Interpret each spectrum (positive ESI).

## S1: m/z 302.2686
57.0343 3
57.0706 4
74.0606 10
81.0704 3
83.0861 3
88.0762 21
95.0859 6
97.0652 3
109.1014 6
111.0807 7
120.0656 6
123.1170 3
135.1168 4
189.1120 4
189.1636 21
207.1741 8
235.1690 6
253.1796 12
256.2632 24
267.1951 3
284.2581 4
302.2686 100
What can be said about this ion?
[M+H]+ of C17H35NO3; a weak lead is CCCCCCCCCCCCCNC(C(=O)O)C(C)O or something close to it. RT = 510 s.
Candidates for C17H35NO3 [M+H]+, with the chance of each: CCCCCCCCCCCCCNC(C(=O)O)C(C)O, p=0.62 | none of these, p=0.38
Peak assignments: 57.0343 = C3H5O+ | 57.0706 = C4H9+ | 74.0606 = C3H8NO+ | 81.0704 = C6H9+ | 83.0861 = C6H11+ | 88.0762 = C4H10NO+ | 95.0859 = C7H11+ | 97.0652 = C6H9O+ | 109.1014 = C8H13+ | 111.0807 = C7H11O+ | 120.0656 = C4H10NO3+ | 123.1170 = C9H15+ | 135.1168 = C10H15+ | 189.1636 = C14H21+ | 207.1741 = C14H23O+ (C3H13NO2 lost) | 256.2632 = C16H34NO+ (CH2O2 lost) | 284.2581 = C17H34NO2+ (H2O lost) | 302.2686 = precursor

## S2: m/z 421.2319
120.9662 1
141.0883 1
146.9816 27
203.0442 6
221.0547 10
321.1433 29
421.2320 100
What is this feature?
Likely formula C18H39O7P ([M+Na]+, ion C18H39NaO7P+). RT = 585 s.
Candidates for C18H39O7P [M+Na]+, with the chance of each: Tri(butoxyethyl)phosphate, CCCCOCCOP(=O)(OCCOCCCC)OCCOCCCC, p=0.17 | none of these, p=0.83
Peak assignments: 141.0883 = C6H14NaO2+ | 146.9816 = C2H5NaO4P+ | 203.0442 = C6H13NaO4P+ | 221.0547 = C6H15NaO5P+ | 421.2320 = precursor

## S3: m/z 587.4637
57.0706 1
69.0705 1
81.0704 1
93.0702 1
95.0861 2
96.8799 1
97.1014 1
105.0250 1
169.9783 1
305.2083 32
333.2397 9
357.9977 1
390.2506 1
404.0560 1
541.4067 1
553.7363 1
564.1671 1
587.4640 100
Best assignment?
Ion formula probably C35H64NaO5+. RT = 679 s

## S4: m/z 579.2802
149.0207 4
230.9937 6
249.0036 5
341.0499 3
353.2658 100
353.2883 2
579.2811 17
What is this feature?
Composition C25H48NaO11S+; not identified further. RT = 720 s

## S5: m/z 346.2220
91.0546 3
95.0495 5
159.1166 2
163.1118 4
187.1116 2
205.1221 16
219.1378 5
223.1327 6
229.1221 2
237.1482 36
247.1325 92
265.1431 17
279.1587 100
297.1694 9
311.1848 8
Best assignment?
Likely formula C17H28O6 ([M+NH4]+, ion C17H32NO6+). RT = 490 s.
Peak assignments: 95.0495 = C6H7O+ | 219.1378 = C14H19O2+ | 237.1482 = C14H21O3+ | 247.1325 = C15H19O3+ (C2H13NO3 lost) | 265.1431 = C15H21O4+ (C2H11NO2 lost) | 297.1694 = C16H25O5+ (CH7NO lost)

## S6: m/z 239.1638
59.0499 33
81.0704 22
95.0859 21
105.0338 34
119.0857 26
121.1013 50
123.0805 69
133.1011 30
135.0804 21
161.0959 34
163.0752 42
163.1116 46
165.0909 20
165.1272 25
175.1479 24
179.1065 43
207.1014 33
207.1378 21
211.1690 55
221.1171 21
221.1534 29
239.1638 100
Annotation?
Likely formula C14H22O3 ([M+H]+, ion C14H23O3+). RT = 409 s.
Peak assignments: 59.0499 = C3H7O+ | 81.0704 = C6H9+ | 95.0859 = C7H11+ | 105.0338 = C7H5O+ | 119.0857 = C9H11+ | 121.1013 = C9H13+ | 123.0805 = C8H11O+ | 133.1011 = C10H13+ | 135.0804 = C9H11O+ | 161.0959 = C11H13O+ (C3H10O2 lost) | 163.1116 = C11H15O+ (C3H8O2 lost) | 165.0909 = C10H13O2+ (C4H10O lost) | 165.1272 = C11H17O+ (C3H6O2 lost) | 175.1479 = C13H19+ (CH2O2 + H2O lost) | 179.1065 = C11H15O2+ (C3H8O lost) | 207.1378 = C13H19O2+ (CH4O lost) | 211.1690 = C13H23O2+ (CO lost) | 221.1534 = C14H21O2+ (H2O lost) | 239.1638 = precursor

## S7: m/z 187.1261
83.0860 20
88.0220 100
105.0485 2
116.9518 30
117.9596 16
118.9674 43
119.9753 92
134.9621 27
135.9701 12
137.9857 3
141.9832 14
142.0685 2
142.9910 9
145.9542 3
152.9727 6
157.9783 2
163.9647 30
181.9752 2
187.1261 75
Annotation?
Tentatively 3-cyclohexyl-1,1-dimethylthiourea, CN(C)C(=S)NC1CCCCC1 (C9H18N2S, [M+H]+). Some main peaks are unassigned, so the spectrum may be mixed. RT = 720 s

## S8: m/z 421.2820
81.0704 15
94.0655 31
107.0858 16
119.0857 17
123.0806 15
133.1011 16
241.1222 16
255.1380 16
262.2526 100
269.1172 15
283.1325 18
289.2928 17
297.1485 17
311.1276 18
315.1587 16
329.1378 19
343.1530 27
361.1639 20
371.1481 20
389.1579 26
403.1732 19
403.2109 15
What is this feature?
Low-mass fragments fit 133.1011 C10H13+, 123.0806 C8H11O+, 119.0857 C9H11+, 107.0858 C8H11+, 94.0655 C6H8N+, 81.0704 C6H9+. RT = 447 s

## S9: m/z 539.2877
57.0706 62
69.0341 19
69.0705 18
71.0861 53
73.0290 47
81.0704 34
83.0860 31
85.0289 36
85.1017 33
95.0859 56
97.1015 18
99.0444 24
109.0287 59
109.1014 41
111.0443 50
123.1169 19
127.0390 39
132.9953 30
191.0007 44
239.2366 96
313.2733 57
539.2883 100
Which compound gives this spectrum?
Ion formula probably C25H47O10S+. RT = 594 s.
Peak assignments: 57.0706 = C4H9+ | 69.0341 = C4H5O+ | 69.0705 = C5H9+ | 71.0861 = C5H11+ | 73.0290 = C3H5O2+ | 81.0704 = C6H9+ | 83.0860 = C6H11+ | 85.0289 = C4H5O2+ | 85.1017 = C6H13+ | 95.0859 = C7H11+ | 97.1015 = C7H13+ | 99.0444 = C5H7O2+ | 109.0287 = C6H5O2+ | 109.1014 = C8H13+ | 111.0443 = C6H7O2+ | 123.1169 = C9H15+ | 127.0390 = C6H7O3+ | 132.9953 = C4H5O3S+ | 191.0007 = C6H7O5S+ | 239.2366 = C16H31O+ | 539.2883 = precursor

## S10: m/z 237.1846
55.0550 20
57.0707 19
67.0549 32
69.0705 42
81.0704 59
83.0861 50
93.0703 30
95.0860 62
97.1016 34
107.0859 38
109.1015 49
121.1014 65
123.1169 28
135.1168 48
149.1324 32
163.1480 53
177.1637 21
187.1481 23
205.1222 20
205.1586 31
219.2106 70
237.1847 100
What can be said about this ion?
Composition C15H25O2+; not identified further. RT = 619 s.
Peak assignments: 55.0550 = C4H7+ | 57.0707 = C4H9+ | 67.0549 = C5H7+ | 69.0705 = C5H9+ | 81.0704 = C6H9+ | 83.0861 = C6H11+ | 93.0703 = C7H9+ | 95.0860 = C7H11+ | 97.1016 = C7H13+ | 107.0859 = C8H11+ | 109.1015 = C8H13+ | 121.1014 = C9H13+ | 123.1169 = C9H15+ | 135.1168 = C10H15+ | 149.1324 = C11H17+ (C4H8O2 lost) | 163.1480 = C12H19+ (C3H6O2 lost) | 177.1637 = C13H21+ (C2H4O2 lost) | 187.1481 = C14H19+ (CH6O2 lost) | 205.1586 = C14H21O+ (CH4O lost) | 237.1847 = precursor

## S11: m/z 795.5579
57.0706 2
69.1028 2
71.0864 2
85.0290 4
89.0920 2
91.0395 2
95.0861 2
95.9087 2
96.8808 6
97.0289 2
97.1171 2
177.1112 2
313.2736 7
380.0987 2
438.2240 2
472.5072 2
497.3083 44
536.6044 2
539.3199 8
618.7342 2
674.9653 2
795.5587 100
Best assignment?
Likely formula C43H80O11 ([M+Na]+, ion C43H80NaO11+). RT = 722 s.
Peak assignments: 57.0706 = C4H9+ | 85.0290 = C4H5O2+ | 95.0861 = C7H11+ | 97.0289 = C5H5O2+ | 313.2736 = C19H37O3+ | 497.3083 = C25H46NaO8+ | 539.3199 = C27H48NaO9+ | 795.5587 = precursor

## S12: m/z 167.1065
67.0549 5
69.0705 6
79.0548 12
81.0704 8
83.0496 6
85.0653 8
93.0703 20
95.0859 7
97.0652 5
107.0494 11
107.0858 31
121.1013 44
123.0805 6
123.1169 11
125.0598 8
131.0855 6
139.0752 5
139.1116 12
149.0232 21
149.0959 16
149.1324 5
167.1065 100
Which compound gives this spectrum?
Likely formula C10H14O2 ([M+H]+, ion C10H15O2+). RT = 429 s.
Peak assignments: 67.0549 = C5H7+ | 69.0705 = C5H9+ (C5H6O2 lost) | 79.0548 = C6H7+ (C4H8O2 lost) | 81.0704 = C6H9+ (C4H6O2 lost) | 83.0496 = C5H7O+ (C5H8O lost) | 85.0653 = C5H9O+ (C5H6O lost) | 93.0703 = C7H9+ (C3H6O2 lost) | 95.0859 = C7H11+ (C3H4O2 lost) | 97.0652 = C6H9O+ (C4H6O lost) | 107.0494 = C7H7O+ (C3H8O lost) | 107.0858 = C8H11+ (C2H4O2 lost) | 121.1013 = C9H13+ (CH2O2 lost) | 123.0805 = C8H11O+ (C2H4O lost) | 123.1169 = C9H15+ (CO2 lost) | 125.0598 = C7H9O2+ (C3H6 lost) | 131.0855 = C10H11+ (2 H2O lost) | 139.0752 = C8H11O2+ (C2H4 lost) | 139.1116 = C9H15O+ (CO lost) | 149.0959 = C10H13O+ (H2O lost) | 167.1065 = precursor

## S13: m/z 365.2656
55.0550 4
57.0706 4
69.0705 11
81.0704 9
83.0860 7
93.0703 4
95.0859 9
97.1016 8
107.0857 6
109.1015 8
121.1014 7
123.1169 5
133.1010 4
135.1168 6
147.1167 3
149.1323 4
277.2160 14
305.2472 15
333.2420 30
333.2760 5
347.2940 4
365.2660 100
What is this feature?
Composition C20H38NaO4+; not identified further. This ion alone may not settle the call. RT = 646 s.
Peak assignments: 55.0550 = C4H7+ | 57.0706 = C4H9+ | 69.0705 = C5H9+ | 81.0704 = C6H9+ | 83.0860 = C6H11+ | 93.0703 = C7H9+ | 95.0859 = C7H11+ | 97.1016 = C7H13+ | 107.0857 = C8H11+ | 109.1015 = C8H13+ | 121.1014 = C9H13+ | 123.1169 = C9H15+ | 133.1010 = C10H13+ | 135.1168 = C10H15+ | 147.1167 = C11H15+ | 149.1323 = C11H17+ | 277.2160 = C18H29O2+ (C2H9NaO2 lost) | 305.2472 = C20H33O2+ (H5NaO2 lost) | 365.2660 = precursor

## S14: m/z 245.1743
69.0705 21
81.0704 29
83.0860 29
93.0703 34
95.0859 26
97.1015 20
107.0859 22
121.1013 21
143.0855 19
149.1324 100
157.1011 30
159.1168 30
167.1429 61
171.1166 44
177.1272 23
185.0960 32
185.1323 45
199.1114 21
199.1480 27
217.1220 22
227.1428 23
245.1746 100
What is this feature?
[M+H]+ of C13H24O4; a weak lead is 12-methoxy-12-oxododecanoic acid, COC(=O)CCCCCCCCCCC(=O)O or something close to it. RT = 521 s.
Candidates for C13H24O4 [M+H]+, with the chance of each: 12-methoxy-12-oxododecanoic acid, COC(=O)CCCCCCCCCCC(=O)O, p=0.37 | Brassylic acid, O=C(O)CCCCCCCCCCCC(=O)O, p=0.11 | none of these, p=0.52
Peak assignments: 69.0705 = C5H9+ | 81.0704 = C6H9+ | 83.0860 = C6H11+ | 93.0703 = C7H9+ | 95.0859 = C7H11+ | 97.1015 = C7H13+ | 107.0859 = C8H11+ | 121.1013 = C9H13+ | 143.0855 = C11H11+ | 149.1324 = C11H17+ (C2H8O4 lost) | 157.1011 = C12H13+ (CH12O4 lost) | 159.1168 = C12H15+ (CH10O4 lost) | 167.1429 = C11H19O+ (C2H6O3 lost) | 177.1272 = C12H17O+ (CH8O3 lost) | 245.1746 = precursor

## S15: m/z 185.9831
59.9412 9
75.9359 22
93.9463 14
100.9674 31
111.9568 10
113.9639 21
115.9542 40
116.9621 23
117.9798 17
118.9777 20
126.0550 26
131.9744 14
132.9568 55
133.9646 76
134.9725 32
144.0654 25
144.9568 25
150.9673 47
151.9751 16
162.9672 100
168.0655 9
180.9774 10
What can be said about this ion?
Likely inorganic or metal-containing ion. RT = 944 s

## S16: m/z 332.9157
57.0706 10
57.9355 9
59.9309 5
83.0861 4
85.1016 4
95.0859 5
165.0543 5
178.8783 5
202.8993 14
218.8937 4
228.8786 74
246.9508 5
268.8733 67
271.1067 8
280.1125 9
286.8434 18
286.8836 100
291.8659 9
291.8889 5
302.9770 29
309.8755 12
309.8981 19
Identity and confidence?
Likely inorganic or metal-containing ion. RT = 849 s

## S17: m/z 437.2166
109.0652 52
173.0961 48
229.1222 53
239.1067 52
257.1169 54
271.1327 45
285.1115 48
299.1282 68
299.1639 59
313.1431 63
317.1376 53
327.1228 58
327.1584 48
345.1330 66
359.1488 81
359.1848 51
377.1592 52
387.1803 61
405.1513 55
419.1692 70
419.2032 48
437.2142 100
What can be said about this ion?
Ion formula probably C23H33O8+. RT = 422 s.
Peak assignments: 109.0652 = C7H9O+ | 173.0961 = C12H13O+ | 229.1222 = C15H17O2+ | 239.1067 = C16H15O2+ | 257.1169 = C16H17O3+ | 271.1327 = C17H19O3+ | 299.1639 = C19H23O3+ | 359.1488 = C20H23O6+ (C3H10O2 lost) | 377.1592 = C20H25O7+ (C3H8O lost) | 387.1803 = C22H27O6+ (CH6O2 lost) | 437.2142 = precursor

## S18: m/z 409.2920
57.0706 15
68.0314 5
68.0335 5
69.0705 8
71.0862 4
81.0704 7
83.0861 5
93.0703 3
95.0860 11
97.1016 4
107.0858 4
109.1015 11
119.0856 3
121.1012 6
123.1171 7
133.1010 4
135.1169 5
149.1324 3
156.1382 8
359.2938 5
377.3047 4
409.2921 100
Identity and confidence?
Likely formula C22H42O5 ([M+Na]+, ion C22H42NaO5+). Likely class: Fatty Acyls. This ion alone may not settle the call. RT = 657 s.
Peak assignments: 57.0706 = C4H9+ | 69.0705 = C5H9+ | 71.0862 = C5H11+ | 81.0704 = C6H9+ | 83.0861 = C6H11+ | 93.0703 = C7H9+ | 95.0860 = C7H11+ | 97.1016 = C7H13+ | 107.0858 = C8H11+ | 109.1015 = C8H13+ | 119.0856 = C9H11+ | 121.1012 = C9H13+ | 123.1171 = C9H15+ | 133.1010 = C10H13+ | 135.1169 = C10H15+ | 149.1324 = C11H17+ | 409.2921 = precursor

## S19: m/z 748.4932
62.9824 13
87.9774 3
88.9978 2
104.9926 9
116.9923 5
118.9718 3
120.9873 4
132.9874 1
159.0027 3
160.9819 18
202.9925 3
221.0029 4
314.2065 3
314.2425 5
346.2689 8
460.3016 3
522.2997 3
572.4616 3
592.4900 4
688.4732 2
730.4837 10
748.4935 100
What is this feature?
Losses from the precursor: H2O to 730.4837. RT = 684 s

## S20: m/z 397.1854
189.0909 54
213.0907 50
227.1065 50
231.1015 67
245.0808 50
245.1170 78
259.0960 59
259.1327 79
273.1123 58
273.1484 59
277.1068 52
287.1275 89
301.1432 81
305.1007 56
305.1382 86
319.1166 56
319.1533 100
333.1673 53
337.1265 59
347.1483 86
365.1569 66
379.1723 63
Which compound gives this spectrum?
Likely formula C20H28O8 ([M+H]+, ion C20H29O8+). RT = 386 s.
Peak assignments: 189.0909 = C12H13O2+ | 213.0907 = C14H13O2+ | 231.1015 = C14H15O3+ | 245.1170 = C15H17O3+ | 259.1327 = C16H19O3+ | 273.1484 = C17H21O3+ | 277.1068 = C15H17O5+ | 287.1275 = C17H19O4+ | 301.1432 = C18H21O4+ (C2H8O4 lost) | 305.1382 = C17H21O5+ (C3H8O3 lost)

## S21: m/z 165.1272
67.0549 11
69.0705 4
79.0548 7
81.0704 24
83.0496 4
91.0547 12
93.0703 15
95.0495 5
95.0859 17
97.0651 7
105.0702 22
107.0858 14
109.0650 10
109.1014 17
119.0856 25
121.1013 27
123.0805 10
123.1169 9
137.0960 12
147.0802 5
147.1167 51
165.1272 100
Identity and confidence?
Likely formula C11H16O ([M+H]+, ion C11H17O+). Likely class: Organooxygen compounds. RT = 475 s.
Candidates for C11H16O [M+H]+, with the chance of each: bicyclo[5.3.1]undec-7-en-2-one, O=C1CCCCC2=CCCC1C2, p=0.10 | none of these, p=0.90
Peak assignments: 67.0549 = C5H7+ (C6H10O lost) | 69.0705 = C5H9+ (C6H8O lost) | 79.0548 = C6H7+ (C5H10O lost) | 81.0704 = C6H9+ (C5H8O lost) | 83.0496 = C5H7O+ (C6H10 lost) | 91.0547 = C7H7+ (C4H10O lost) | 93.0703 = C7H9+ (C4H8O lost) | 95.0495 = C6H7O+ (C5H10 lost) | 95.0859 = C7H11+ (C4H6O lost) | 97.0651 = C6H9O+ (C5H8 lost) | 105.0702 = C8H9+ (C3H8O lost) | 107.0858 = C8H11+ (C3H6O lost) | 109.0650 = C7H9O+ (C4H8 lost) | 109.1014 = C8H13+ (C3H4O lost) | 119.0856 = C9H11+ (C2H6O lost) | 121.1013 = C9H13+ (C2H4O lost) | 123.0805 = C8H11O+ (C3H6 lost) | 123.1169 = C9H15+ (C2H2O lost) | 137.0960 = C9H13O+ (C2H4 lost) | 147.1167 = C11H15+ (H2O lost) | 165.1272 = precursor

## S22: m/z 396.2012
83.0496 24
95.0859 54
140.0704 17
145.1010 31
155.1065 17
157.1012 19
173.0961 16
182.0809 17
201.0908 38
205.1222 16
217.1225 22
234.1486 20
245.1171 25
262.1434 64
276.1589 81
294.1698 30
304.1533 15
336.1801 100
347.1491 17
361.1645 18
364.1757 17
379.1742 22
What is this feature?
Composition C20H30NO7+; not identified further. Likely class: Carboxylic acids and derivatives. RT = 427 s.
Peak assignments: 83.0496 = C5H7O+ | 95.0859 = C7H11+ | 140.0704 = C7H10NO2+ | 145.1010 = C11H13+ | 155.1065 = C9H15O2+ | 157.1012 = C12H13+ | 173.0961 = C12H13O+ | 182.0809 = C9H12NO3+ | 201.0908 = C13H13O2+ | 205.1222 = C13H17O2+ | 217.1225 = C14H17O2+ | 234.1486 = C14H20NO2+ | 245.1171 = C15H17O3+ | 262.1434 = C15H20NO3+ | 294.1698 = C16H24NO4+ | 347.1491 = C19H23O6+ (CH7NO lost) | 361.1645 = C20H25O6+ (H2O + NH3 lost) | 364.1757 = C19H26NO6+ (CH4O lost)

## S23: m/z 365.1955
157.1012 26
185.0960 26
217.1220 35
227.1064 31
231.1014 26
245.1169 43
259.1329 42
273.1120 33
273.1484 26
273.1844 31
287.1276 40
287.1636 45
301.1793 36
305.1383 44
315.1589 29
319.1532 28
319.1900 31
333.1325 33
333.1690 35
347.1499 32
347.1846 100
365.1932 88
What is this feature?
Losses from the precursor: CH2O2 to 319.1900. Low-mass fragments fit 157.1012 C12H13+. RT = 430 s

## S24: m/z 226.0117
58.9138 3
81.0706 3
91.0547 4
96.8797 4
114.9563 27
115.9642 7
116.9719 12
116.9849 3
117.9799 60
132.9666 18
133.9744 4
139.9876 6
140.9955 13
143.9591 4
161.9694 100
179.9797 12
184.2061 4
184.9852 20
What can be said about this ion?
Likely inorganic or metal-containing ion. RT = 813 s

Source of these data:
Source given for the study: environmental samples
Mass spectrometer: QExactive+
Material: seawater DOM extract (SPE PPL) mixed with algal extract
Treatment: DOM plus low algal extract (5 ug)
Dataset: DOM LCMS Interlab Ring Trial - Lab 9
